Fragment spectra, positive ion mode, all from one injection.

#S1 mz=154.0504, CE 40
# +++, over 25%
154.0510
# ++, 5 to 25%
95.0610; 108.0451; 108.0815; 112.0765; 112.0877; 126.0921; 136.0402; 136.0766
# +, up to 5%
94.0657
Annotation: Losses from the precursor: H2O to 136.0402, CH2O2 to 108.0451. Main product ions: 136.0402 C7H6NO2+, 108.0451 C6H6NO+. Ion C7H8NO3+, likely [M+H]+ of C7H7NO3; structure open.

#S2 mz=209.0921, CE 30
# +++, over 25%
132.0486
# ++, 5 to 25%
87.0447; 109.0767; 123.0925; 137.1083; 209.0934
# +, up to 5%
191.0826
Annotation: Losses from the precursor: C3H2O3 to 123.0925. Ion formula probably C10H13N2O3+. This scan alone may not settle the call.

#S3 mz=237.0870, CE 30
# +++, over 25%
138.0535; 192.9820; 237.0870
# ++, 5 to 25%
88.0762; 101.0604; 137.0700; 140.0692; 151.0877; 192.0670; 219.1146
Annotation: Losses from the precursor: CH3NO to 192.0670, C3H2O3 to 151.0877. Fragments with one fitting formula: 151.0877 C8H11N2O+, 101.0604 C5H9O2+, 88.0762 C4H10NO+. Formula: undetermined. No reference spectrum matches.

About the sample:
Instrument: Thermo Orbitrap Exploris 480
Sample metadata: extract: 50% methanol, C18 solid phase extraction; material: feces; clinical group: ME/CFS patient; chromatography: Reversed phase; CORTECS UPLC T3 (50 x 2.1mm, 1.6um); sample source: Fecal sample; condition: MECFS
Study: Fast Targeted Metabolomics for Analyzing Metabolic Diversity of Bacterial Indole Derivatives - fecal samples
